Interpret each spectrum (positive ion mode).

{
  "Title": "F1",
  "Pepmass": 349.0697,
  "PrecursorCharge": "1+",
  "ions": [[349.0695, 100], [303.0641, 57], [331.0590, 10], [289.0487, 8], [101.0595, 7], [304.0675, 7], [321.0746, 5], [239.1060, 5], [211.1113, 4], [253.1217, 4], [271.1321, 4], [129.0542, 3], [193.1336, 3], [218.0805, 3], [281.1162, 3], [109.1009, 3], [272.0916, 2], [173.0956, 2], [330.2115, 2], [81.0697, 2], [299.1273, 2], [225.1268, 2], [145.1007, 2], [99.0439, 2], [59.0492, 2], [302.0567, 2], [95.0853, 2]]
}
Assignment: Ion C20H13O6+, likely [M+H]+ of C20H12O6; structure open. Retention time: 4.3 min.
Fragment ions: 349.0695: precursor; 331.0590: C20H11O5+ (loss of H2O); 321.0746: C19H13O5+ (loss of CO); 303.0641: C19H11O4+ (loss of CH2O2)
Ranked candidates for C20H12O6 [M+H]+: O=c1ccc2c3c4c(c(O)cc3c3ccc(O)c1c3-2)C(O)C1OC1C=4O, p=0.18; Daldinone B, O=C1C(O)c2c(O)cc3c(c2C2OC12)-c1ccc(O)c2c(O)ccc-3c12, p=0.04; Altertoxin III, O=C1c2c(O)ccc3c2C(c2ccc(O)c4c2C3C2OC2C4=O)C2OC12, p=0.04; O=C1c2c(O)ccc3c2C(C2OC12)C1c2c-3ccc(O)c2C(=O)C2OC21 (in silico), p=0.04; none of these, p=0.70

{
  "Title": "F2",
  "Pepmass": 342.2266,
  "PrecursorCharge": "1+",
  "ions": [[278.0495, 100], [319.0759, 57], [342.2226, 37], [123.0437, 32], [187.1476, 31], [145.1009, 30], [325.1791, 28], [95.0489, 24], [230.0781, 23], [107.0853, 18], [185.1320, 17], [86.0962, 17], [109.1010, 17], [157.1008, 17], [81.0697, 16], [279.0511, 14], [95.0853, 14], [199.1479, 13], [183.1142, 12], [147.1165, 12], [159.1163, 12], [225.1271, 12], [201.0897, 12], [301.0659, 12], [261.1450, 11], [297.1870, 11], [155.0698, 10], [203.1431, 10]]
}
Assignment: Ion C18H32NO5+, likely [M+NH4]+ of C18H28O5; structure open. This scan alone may not settle the call. Retention time: 4.3 min.
Fragment ions: 342.2226: precursor; 225.1271: C16H17O+; 199.1479: C15H19+; 187.1476: C14H19+; 185.1320: C14H17+; 159.1163: C12H15+; 157.1008: C12H13+; 155.0698: C8H11O3+; 147.1165: C11H15+; 145.1009: C11H13+; 123.0437: C7H7O2+; 109.1010: C8H13+; 107.0853: C8H11+; 95.0853: C7H11+; 95.0489: C6H7O+; 81.0697: C6H9+

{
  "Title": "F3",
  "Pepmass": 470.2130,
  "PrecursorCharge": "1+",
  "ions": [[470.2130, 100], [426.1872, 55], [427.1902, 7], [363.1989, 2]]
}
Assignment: Ion C24H33NNaO7+, likely [M+Na]+ of C24H33NO7; structure open. Retention time: 4.4 min.
Fragment ions: 470.2130: precursor; 426.1872: C22H29NNaO6+ (loss of C2H4O)

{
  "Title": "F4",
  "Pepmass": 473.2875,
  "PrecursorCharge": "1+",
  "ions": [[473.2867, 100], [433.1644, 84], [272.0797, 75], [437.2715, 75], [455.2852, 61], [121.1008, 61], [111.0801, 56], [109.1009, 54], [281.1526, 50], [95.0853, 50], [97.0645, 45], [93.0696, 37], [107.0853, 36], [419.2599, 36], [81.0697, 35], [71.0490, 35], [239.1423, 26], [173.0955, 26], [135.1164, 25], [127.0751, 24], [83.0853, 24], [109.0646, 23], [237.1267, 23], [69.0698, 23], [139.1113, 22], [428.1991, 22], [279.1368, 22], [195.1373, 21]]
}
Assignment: The ion is C28H41O6+. This scan alone may not settle the call. Retention time: 4.3 min.
Fragment ions: 473.2867: precursor; 281.1526: C19H21O2+; 239.1423: C17H19O+; 237.1267: C17H17O+; 195.1373: C12H19O2+; 173.0955: C12H13O+; 139.1113: C9H15O+; 135.1164: C10H15+; 127.0751: C7H11O2+; 111.0801: C7H11O+; 109.1009: C8H13+; 109.0646: C7H9O+; 107.0853: C8H11+; 97.0645: C6H9O+; 95.0853: C7H11+; 93.0696: C7H9+; 83.0853: C6H11+; 81.0697: C6H9+; 71.0490: C4H7O+; 69.0698: C5H9+

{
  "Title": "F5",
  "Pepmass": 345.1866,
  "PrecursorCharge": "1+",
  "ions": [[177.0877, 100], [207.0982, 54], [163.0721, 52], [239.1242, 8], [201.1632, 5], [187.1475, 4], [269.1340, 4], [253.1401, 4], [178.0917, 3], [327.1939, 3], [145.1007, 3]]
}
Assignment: Tentative composition C13H25N6O5+. This ion alone may not settle the call. Retention time: 4.4 min.
Fragment ions: 239.1242: C9H15N6O2+; 177.0877: C7H9N6+; 163.0721: C6H7N6+

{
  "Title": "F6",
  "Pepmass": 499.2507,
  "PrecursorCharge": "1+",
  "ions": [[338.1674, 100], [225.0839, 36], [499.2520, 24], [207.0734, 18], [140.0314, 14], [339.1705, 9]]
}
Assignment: Tentative composition C24H36N4NaO6+. Retention time: 4.3 min.
Fragment ions: 499.2520: precursor; 338.1674: C14H25N3NaO5+; 225.0839: C8H14N2NaO4+; 207.0734: C8H12N2NaO3+; 140.0314: C4H7NNaO3+

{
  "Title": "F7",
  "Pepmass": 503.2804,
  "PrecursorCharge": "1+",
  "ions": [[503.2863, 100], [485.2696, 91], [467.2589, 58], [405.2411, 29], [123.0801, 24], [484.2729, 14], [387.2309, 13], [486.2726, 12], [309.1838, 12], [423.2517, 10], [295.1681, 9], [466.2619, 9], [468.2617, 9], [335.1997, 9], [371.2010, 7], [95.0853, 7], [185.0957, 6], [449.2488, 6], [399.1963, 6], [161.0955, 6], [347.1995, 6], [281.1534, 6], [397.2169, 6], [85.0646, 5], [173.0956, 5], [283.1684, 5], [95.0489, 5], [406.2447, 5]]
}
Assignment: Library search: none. No confident formula. Losses from the precursor: H2O to 485.2696, 2 H2O to 467.2589. Small ions: 123.0801 C8H11O+, 95.0853 C7H11+, 95.0489 C6H7O+, 85.0646 C5H9O+. Retention time: 4.3 min.

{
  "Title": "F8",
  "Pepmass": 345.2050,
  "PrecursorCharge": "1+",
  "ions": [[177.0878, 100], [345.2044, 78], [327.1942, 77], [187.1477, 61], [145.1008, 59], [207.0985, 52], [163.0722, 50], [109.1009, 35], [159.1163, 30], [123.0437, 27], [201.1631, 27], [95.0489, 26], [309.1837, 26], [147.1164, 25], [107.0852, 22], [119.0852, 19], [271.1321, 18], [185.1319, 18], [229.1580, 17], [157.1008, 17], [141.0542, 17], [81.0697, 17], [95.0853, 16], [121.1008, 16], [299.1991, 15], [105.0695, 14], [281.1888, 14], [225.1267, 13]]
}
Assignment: The ion is C21H29O4+. Retention time: 4.3 min.
Fragment ions: 345.2044: precursor; 327.1942: C21H27O3+ (loss of H2O); 309.1837: C21H25O2+ (loss of 2 H2O); 299.1991: C20H27O2+ (loss of CH2O2); 281.1888: C20H25O+ (loss of CH2O2 + H2O); 271.1321: C17H19O3+ (loss of C4H10O); 229.1580: C16H21O+; 225.1267: C16H17O+; 201.1631: C15H21+; 187.1477: C14H19+; 185.1319: C14H17+; 159.1163: C12H15+; 157.1008: C12H13+; 147.1164: C11H15+; 145.1008: C11H13+; 141.0542: C7H9O3+; 123.0437: C7H7O2+; 119.0852: C9H11+; 109.1009: C8H13+; 107.0852: C8H11+; 105.0695: C8H9+; 95.0853: C7H11+; 95.0489: C6H7O+; 81.0697: C6H9+

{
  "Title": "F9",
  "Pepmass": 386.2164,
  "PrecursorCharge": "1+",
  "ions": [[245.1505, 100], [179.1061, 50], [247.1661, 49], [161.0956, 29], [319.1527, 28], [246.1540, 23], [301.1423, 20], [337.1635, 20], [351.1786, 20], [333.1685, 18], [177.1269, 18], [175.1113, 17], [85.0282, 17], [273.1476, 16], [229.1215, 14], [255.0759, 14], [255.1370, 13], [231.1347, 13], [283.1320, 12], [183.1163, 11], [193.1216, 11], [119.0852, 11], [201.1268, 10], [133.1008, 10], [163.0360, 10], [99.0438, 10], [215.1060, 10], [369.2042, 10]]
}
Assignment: Ion C19H32NO7+, likely [M+NH4]+ of C19H28O7; structure open. This scan alone may not settle the call. Retention time: 4.3 min.
Fragment ions: 351.1786: C19H27O6+ (loss of H2O + NH3); 337.1635: C18H25O6+ (loss of CH7NO); 333.1685: C19H25O5+ (loss of 2 H2O + NH3); 319.1527: C18H23O5+ (loss of CH9NO2); 301.1423: C18H21O4+ (loss of CH11NO3); 283.1320: C18H19O3+; 273.1476: C17H21O3+; 255.1370: C17H19O2+; 201.1268: C14H17O+; 193.1216: C12H17O2+; 183.1163: C14H15+; 179.1061: C11H15O2+; 177.1269: C12H17O+; 175.1113: C12H15O+; 161.0956: C11H13O+; 133.1008: C10H13+; 119.0852: C9H11+; 99.0438: C5H7O2+; 85.0282: C4H5O2+

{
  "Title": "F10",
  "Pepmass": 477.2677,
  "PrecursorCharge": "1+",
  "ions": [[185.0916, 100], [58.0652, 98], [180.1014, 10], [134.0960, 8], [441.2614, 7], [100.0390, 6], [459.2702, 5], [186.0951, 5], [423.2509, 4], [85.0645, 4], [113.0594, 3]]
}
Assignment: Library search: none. No confident formula. Small ions: 134.0960 C9H12N+, 100.0390 C4H6NO2+, 58.0652 C3H8N+. Retention time: 4.3 min.

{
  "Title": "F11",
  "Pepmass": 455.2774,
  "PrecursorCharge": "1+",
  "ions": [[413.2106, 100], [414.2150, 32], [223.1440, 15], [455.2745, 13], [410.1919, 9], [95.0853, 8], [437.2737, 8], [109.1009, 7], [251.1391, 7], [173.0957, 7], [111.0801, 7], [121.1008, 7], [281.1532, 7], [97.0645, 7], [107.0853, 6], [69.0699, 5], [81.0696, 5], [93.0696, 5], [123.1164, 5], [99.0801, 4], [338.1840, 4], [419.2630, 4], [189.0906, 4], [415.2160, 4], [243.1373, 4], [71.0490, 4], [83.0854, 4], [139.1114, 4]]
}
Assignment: The ion is C28H39O5+. This scan alone may not settle the call. Some main peaks are unassigned, so the spectrum may be mixed. Retention time: 4.3 min.

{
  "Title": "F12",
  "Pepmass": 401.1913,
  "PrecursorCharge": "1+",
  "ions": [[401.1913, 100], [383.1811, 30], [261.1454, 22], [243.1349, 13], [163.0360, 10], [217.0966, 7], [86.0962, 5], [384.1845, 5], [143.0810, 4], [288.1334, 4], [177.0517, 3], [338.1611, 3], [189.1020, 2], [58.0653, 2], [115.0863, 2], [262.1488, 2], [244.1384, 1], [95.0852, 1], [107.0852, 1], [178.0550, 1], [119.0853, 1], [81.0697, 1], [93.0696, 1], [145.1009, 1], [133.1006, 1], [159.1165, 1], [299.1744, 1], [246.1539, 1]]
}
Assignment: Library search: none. Ranked ion formulas (unconfirmed): C19H25N6O4+ (score 0.30, explains 86%). Losses from the precursor: H2O to 383.1811. Small ions: 143.0810 C6H11N2O2+, 115.0863 C5H11N2O+, 86.0962 C5H12N+, 58.0653 C3H8N+. Retention time: 4.3 min.

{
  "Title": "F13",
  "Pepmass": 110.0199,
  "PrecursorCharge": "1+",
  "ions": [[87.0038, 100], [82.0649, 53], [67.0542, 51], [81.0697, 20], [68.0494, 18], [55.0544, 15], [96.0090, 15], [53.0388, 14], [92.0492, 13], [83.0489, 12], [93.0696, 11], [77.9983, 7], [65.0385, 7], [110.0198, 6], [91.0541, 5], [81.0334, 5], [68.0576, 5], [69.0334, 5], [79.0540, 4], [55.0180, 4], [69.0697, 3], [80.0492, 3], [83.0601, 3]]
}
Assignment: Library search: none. No confident formula. Small ions: 65.0385 C5H5+. Retention time: 4.3 min.

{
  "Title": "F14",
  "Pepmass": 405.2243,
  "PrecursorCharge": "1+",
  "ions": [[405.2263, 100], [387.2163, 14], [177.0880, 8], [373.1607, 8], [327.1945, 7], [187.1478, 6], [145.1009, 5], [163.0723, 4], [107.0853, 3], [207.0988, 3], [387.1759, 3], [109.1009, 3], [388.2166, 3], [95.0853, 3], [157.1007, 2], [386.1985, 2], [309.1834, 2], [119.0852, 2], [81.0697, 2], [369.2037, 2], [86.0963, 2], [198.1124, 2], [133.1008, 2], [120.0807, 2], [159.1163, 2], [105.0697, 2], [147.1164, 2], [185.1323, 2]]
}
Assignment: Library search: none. No confident formula. Losses from the precursor: 2 H2O to 369.2037. Small ions: 159.1163 C12H15+, 157.1007 C12H13+, 147.1164 C11H15+, 145.1009 C11H13+, 133.1008 C10H13+, 120.0807 C8H10N+, 119.0852 C9H11+, 109.1009 C8H13+, 107.0853 C8H11+, 105.0697 C8H9+, 95.0853 C7H11+, 86.0963 C5H12N+, 81.0697 C6H9+. Retention time: 4.3 min.

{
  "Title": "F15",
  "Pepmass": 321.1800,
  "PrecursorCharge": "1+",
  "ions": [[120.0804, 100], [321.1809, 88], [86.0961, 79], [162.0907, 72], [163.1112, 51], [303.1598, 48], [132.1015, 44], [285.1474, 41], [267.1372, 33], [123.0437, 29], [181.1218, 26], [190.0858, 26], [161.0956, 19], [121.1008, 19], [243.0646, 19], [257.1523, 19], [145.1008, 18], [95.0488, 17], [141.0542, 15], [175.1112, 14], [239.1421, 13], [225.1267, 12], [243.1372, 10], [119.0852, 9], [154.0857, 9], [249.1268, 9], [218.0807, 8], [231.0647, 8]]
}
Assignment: Ion C17H25N2O4+, likely [M+H]+ of C17H24N2O4; structure open. Retention time: 4.3 min.
Fragment ions: 321.1809: precursor; 243.1372: C16H19O2+ (loss of CH6N2O2); 225.1267: C16H17O+ (loss of CH8N2O3); 218.0807: C12H12NO3+; 190.0858: C11H12NO2+; 181.1218: C11H17O2+; 175.1112: C12H15O+; 163.1112: C11H15O+; 162.0907: C10H12NO+; 161.0956: C11H13O+; 154.0857: C8H12NO2+; 145.1008: C11H13+; 141.0542: C7H9O3+; 132.1015: C6H14NO2+; 123.0437: C7H7O2+; 120.0804: C8H10N+; 119.0852: C9H11+; 95.0488: C6H7O+; 86.0961: C5H12N+

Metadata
Source: Alternaria
MS platform: Q Exactive
Preparation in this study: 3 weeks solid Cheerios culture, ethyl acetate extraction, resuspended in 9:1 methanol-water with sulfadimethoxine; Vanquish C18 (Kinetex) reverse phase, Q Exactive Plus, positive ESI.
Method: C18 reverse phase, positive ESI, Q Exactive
Extract: ethyl acetate
Time: 3 weeks
Material: fungal culture extract
Dataset: Chemical and Genetic Fungal Diversity
Keywords: LCMS, ALTERNARIA
MassIVE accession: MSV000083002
